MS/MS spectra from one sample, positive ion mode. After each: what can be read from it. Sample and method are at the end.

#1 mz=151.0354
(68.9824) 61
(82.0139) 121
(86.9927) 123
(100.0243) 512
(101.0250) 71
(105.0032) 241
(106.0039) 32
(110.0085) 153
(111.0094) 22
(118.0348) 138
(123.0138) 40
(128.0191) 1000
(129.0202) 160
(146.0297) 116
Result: Reads as magnesium adduct ion (MgC5H7N2O2+). Confidence 0.79. Observed at 0.2 min.

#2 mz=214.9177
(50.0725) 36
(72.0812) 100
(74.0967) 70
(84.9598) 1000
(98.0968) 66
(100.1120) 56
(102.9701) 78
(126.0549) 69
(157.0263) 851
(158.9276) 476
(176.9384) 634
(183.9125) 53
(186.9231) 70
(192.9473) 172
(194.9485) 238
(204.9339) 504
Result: Reads as inorganic or metal-containing ion. Confidence 0.80. Observed at 0.1 min.

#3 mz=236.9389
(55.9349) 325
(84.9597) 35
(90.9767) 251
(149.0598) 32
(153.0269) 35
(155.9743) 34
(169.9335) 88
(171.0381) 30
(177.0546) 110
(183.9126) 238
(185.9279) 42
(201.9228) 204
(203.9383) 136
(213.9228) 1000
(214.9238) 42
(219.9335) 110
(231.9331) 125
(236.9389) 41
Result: Reads as inorganic or metal-containing ion. Confidence 0.80. Observed at 0.1 min.

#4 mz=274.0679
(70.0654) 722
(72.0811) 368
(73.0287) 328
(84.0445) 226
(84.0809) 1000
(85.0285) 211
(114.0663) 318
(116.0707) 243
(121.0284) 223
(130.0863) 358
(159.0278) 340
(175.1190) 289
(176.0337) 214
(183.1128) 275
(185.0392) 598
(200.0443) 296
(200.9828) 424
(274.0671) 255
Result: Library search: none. Formula candidates: C10H16N3O2S2+, score 0.11. Low-mass fragments fit 116.0707 C5H10NO2+, 85.0285 C4H5O2+, 84.0809 C5H10N+, 84.0445 C4H6NO+, 73.0287 C3H5O2+, 72.0811 C4H10N+, 70.0654 C4H8N+. Commonly read as 84.0809 (lysine or pipecolate immonium), 84.0445 (glutamate or glutamine fragment), 70.0654 (proline immonium), though other structures fit. Observed at 0.3 min.

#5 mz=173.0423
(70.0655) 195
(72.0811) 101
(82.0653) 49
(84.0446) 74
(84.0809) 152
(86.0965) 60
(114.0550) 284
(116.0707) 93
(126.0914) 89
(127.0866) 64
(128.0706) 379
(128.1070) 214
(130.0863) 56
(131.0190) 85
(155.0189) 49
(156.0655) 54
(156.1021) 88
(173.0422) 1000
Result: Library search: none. Formula: undetermined. Observed at 0.3 min.

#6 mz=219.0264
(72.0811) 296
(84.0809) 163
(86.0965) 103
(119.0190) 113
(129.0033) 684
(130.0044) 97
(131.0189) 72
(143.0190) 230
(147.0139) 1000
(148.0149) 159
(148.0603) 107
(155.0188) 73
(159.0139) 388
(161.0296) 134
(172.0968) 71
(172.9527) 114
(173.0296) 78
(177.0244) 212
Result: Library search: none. Formula: undetermined. Observed at 0.3 min.

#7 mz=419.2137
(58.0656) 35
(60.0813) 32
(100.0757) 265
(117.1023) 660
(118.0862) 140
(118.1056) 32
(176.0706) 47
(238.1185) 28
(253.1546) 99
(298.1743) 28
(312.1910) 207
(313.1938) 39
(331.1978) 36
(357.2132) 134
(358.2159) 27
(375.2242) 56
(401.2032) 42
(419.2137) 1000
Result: Ion formula probably C17H31N4O8+. Confidence 0.66. Observed at 0.3 min.
Assigned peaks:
- 58.0656 C3H8N+
- 60.0813 C3H10N+
- 100.0757 C5H10NO+
- 117.1023 C5H13N2O+
- 118.0862 C5H12NO2+
- 176.0706 C10H10NO2+
- 238.1185 C11H16N3O3+
- 253.1546 C13H21N2O3+
- 312.1910 C15H26N3O4+
- 331.1978 C14H27N4O5+ (loss of C3H4O3)
- 357.2132 C16H29N4O5+ (loss of CH2O3)
- 375.2242 C16H31N4O6+ (loss of CO2)
- 401.2032 C17H29N4O7+ (loss of H2O)
- 419.2137 precursor

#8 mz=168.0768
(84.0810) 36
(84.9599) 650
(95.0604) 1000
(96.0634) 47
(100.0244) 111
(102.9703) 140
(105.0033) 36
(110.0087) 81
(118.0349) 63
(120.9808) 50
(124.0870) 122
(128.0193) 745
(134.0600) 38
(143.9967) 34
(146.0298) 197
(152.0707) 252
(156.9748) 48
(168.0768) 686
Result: [M+H]+ of C7H9N3O2, probably Spinacine, O=C(O)C1Cc2[nH]cnc2CN1. Much of the strong signal is not assigned to this ion. Observed at 0.2 min.

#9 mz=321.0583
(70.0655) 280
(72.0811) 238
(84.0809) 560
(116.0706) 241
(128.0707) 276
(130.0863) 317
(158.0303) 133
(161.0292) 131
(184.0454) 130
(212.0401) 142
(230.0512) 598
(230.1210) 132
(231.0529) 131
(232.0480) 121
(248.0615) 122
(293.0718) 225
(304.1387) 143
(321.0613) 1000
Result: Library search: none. Formula: undetermined. Low-mass fragments fit 116.0706 C5H10NO2+, 84.0809 C5H10N+, 72.0811 C4H10N+, 70.0655 C4H8N+. Commonly read as 84.0809 (lysine or pipecolate immonium), 70.0655 (proline immonium), though other structures fit. Observed at 0.3 min.

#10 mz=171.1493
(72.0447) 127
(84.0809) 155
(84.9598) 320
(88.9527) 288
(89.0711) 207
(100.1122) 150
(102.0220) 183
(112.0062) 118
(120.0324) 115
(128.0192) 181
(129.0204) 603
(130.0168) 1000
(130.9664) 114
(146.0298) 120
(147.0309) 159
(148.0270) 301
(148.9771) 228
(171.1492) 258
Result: Ion formula probably C9H19N2O+. A better scan would help confirm this. Much of the strong signal is not assigned to this ion. Observed at 0.2 min.

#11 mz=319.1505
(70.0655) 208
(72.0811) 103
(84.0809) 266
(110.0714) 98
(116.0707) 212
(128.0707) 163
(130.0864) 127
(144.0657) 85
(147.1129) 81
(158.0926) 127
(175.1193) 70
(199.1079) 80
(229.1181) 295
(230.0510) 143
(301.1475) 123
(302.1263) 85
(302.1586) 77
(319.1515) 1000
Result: Ion formula probably C13H23N2O7+. A better scan would help confirm this. Confidence 0.74. Observed at 0.3 min.
Assigned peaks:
- 70.0655 C4H8N+
- 72.0811 C4H10N+
- 84.0809 C5H10N+
- 116.0707 C5H10NO2+
- 128.0707 C6H10NO2+
- 130.0864 C6H12NO2+
- 144.0657 C6H10NO3+
- 147.1129 C6H15N2O2+
- 199.1079 C9H15N2O3+
- 229.1181 C10H17N2O4+ (loss of C3H6O3)
- 319.1515 precursor

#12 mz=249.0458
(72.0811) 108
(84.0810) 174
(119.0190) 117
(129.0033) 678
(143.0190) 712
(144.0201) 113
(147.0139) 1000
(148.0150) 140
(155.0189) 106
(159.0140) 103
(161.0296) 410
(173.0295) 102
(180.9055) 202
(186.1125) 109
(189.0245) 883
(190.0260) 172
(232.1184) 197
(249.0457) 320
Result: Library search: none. Formula candidates: C6H9N4O7+, score 0.20. Precursor loses C2H4O2 to 189.0245. Observed at 0.3 min.

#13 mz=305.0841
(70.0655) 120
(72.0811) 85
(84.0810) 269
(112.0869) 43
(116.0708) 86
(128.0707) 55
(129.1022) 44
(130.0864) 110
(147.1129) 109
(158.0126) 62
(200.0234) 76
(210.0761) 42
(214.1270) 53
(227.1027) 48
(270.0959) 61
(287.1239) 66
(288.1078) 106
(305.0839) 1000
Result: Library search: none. Formula: undetermined. Low-mass fragments fit 116.0708 C5H10NO2+, 84.0810 C5H10N+, 72.0811 C4H10N+, 70.0655 C4H8N+. Commonly read as 84.0810 (lysine or pipecolate immonium), 70.0655 (proline immonium), though other structures fit. Observed at 0.3 min.

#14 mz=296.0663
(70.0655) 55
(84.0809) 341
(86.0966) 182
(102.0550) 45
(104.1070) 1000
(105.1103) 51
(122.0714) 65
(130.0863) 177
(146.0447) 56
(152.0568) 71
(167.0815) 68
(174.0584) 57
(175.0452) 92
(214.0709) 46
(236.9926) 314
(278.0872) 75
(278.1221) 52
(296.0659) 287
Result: Tentatively Glycero-3-phosphocholine, C[N+](C)(C)CCOP(=O)([O-])OCC(O)CO (C8H20NO6P, [M+K]+). A better scan would help confirm this. Confidence 0.54. Observed at 0.3 min.
Assigned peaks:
- 70.0655 C4H8N+
- 84.0809 C5H10N+
- 86.0966 C5H12N+
- 102.0550 C4H8NO2+
- 104.1070 C5H14NO+
- 130.0863 C6H12NO2+
- 236.9926 C5H11KO6P+ (loss of C3H9N)
- 296.0659 precursor
Candidates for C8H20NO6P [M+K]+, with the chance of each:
- Glycero-3-phosphocholine, C[N+](C)(C)CCOP(=O)([O-])OCC(O)CO (54%)
- not listed (46%)

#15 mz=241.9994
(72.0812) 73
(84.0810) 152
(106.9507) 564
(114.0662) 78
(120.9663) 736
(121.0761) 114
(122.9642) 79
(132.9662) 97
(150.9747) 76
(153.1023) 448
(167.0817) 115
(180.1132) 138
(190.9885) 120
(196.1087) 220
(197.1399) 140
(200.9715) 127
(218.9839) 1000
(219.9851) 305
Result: Reads as inorganic or metal-containing ion. A better scan would help confirm this. Confidence 0.78. Observed at 0.3 min.

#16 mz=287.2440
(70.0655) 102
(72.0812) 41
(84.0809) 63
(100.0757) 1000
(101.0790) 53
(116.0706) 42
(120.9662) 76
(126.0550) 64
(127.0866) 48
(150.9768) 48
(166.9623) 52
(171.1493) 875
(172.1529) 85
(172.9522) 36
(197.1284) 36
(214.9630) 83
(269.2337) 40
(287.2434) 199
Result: [M+H]+ of C14H30N4O2, probably N1,N12-Diacetylspermine, CC(=O)NCCCNCCCCNCCCNC(C)=O. Confidence 0.71. Observed at 0.3 min.
Assigned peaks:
- 70.0655 C4H8N+
- 72.0812 C4H10N+
- 84.0809 C5H10N+
- 100.0757 C5H10NO+
- 116.0706 C5H10NO2+
- 126.0550 C6H8NO2+
- 127.0866 C6H11N2O+
- 171.1493 C9H19N2O+
- 269.2337 C14H29N4O+ (loss of H2O)
- 287.2434 precursor
Candidates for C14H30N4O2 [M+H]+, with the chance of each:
- N1,N12-Diacetylspermine, CC(=O)NCCCNCCCCNCCCNC(C)=O (71%)
- not listed (29%)

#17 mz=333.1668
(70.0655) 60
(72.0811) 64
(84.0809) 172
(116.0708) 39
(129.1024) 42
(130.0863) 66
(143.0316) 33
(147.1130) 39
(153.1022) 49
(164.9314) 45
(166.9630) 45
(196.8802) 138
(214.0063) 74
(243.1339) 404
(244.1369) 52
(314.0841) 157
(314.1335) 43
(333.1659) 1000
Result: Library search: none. Formula: undetermined. Precursor loses C6H12O6 to 153.1022, C8H13NO5 to 130.0863. Low-mass fragments fit 116.0708 C5H10NO2+, 84.0809 C5H10N+, 72.0811 C4H10N+, 70.0655 C4H8N+. Commonly read as 84.0809 (lysine or pipecolate immonium), though other structures fit. Observed at 0.3 min.

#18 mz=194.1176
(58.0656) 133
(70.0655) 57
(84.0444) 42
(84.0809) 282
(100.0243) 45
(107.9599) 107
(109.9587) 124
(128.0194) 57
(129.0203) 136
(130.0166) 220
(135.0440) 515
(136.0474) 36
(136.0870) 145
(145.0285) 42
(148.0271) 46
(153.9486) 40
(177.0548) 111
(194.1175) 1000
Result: Ion C11H16NO2+, likely [M+H]+ of C11H15NO2; structure open. Confidence 0.88. Observed at 0.2 min.
Assigned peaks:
- 58.0656 C3H8N+
- 70.0655 C4H8N+
- 84.0444 C4H6NO+
- 84.0809 C5H10N+
- 135.0440 C8H7O2+ (loss of C3H9N)
- 194.1175 precursor

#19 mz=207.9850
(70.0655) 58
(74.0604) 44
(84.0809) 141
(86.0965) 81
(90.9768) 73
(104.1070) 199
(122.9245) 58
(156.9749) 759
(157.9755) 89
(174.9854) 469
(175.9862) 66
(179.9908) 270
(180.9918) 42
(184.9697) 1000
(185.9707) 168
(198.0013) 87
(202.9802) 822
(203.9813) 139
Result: Reads as inorganic or metal-containing ion. Confidence 0.80. Observed at 0.2 min.

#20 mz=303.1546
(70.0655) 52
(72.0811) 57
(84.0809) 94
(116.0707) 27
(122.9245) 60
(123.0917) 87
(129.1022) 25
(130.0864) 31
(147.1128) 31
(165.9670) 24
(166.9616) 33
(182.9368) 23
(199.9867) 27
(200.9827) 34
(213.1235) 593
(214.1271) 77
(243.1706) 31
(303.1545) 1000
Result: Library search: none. Formula candidates: C13H23N2O6+, score 0.80. The first would be C13H22N2O6 as [M+H]+. Under C13H23N2O6+: assigned ions: 213.1235 C10H17N2O3+, 147.1128 C6H15N2O2+, 130.0864 C6H12NO2+, 129.1022 C6H13N2O+, 123.0917 C7H11N2+, 116.0707 C5H10NO2+, 84.0809 C5H10N+, 72.0811 C4H10N+, 70.0655 C4H8N+. Precursor loses C6H12O6 to 123.0917. Observed at 0.3 min.

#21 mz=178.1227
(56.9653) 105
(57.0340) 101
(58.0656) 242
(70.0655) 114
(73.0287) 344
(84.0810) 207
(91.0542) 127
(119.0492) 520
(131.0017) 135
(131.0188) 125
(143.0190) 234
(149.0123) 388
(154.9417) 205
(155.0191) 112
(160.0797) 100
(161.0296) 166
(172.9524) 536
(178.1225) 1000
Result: Ion C11H16NO+, likely [M+H]+ of C11H15NO; structure open. Much of the strong signal is not assigned to this ion. Observed at 0.3 min.

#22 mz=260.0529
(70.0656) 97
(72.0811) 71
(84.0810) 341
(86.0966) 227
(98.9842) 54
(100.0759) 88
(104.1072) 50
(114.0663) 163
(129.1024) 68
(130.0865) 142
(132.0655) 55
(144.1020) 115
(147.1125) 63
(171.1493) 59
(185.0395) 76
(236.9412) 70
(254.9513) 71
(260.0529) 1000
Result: [M+K]+ of C8H15NO6; a weak lead is N-acetylglucosamine, CC(=O)NC1C(O)OC(CO)C(O)C1O or something close to it. This ion alone may not settle the call. Confidence 0.63. Observed at 0.3 min.
Assigned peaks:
- 70.0656 C4H8N+
- 72.0811 C4H10N+
- 84.0810 C5H10N+
- 86.0966 C5H12N+
- 98.9842 C2H4KO2+
- 100.0759 C5H10NO+
- 104.1072 C5H14NO+
- 130.0865 C6H12NO2+
- 132.0655 C5H10NO3+
- 260.0529 precursor

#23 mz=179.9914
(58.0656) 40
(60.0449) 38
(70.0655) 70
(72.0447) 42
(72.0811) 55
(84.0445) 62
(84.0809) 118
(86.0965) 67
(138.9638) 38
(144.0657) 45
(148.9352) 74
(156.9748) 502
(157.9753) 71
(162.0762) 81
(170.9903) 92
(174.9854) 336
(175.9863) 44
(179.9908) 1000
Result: Ion formula probably C5H3NNaO5+. Possibly formed in the source. Observed at 0.2 min.

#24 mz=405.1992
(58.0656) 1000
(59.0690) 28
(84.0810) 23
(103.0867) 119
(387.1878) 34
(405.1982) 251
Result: Ion C16H29N4O8+, likely [M+H]+ of C16H28N4O8; structure open. A better scan would help confirm this. Confidence 0.72. Observed at 0.3 min.
Assigned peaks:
- 58.0656 C3H8N+
- 103.0867 C4H11N2O+
- 405.1982 precursor
Candidates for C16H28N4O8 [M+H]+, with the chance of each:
- NCCCCC(NC(=O)CCC(NC(=O)CCC(N)C(=O)O)C(=O)O)C(=O)O (14%)
- NC(CCCCNC(=O)CCC(NC(=O)CCC(N)C(=O)O)C(=O)O)C(=O)O (in silico) (7%)
- not listed (79%)

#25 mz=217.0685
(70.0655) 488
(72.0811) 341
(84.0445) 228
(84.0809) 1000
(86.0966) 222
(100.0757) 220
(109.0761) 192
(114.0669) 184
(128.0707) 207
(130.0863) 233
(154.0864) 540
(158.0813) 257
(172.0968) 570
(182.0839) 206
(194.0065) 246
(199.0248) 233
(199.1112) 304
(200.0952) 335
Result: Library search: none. Formula: undetermined. Low-mass fragments fit 109.0761 C6H9N2+, 84.0445 C4H6NO+, 70.0655 C4H8N+. Commonly read as 84.0445 (glutamate or glutamine fragment), 70.0655 (proline immonium), though other structures fit. Observed at 0.3 min.

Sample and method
Source: Mus musculus
Mass spectrometer: Q Exactive
Preparation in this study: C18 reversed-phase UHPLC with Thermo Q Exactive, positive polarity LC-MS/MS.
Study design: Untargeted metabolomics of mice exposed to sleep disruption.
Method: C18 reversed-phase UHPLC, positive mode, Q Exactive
Strain: C57BL/6N
Treatment: sleep disruption (group not specified)
Dataset: ONR MouseStudy
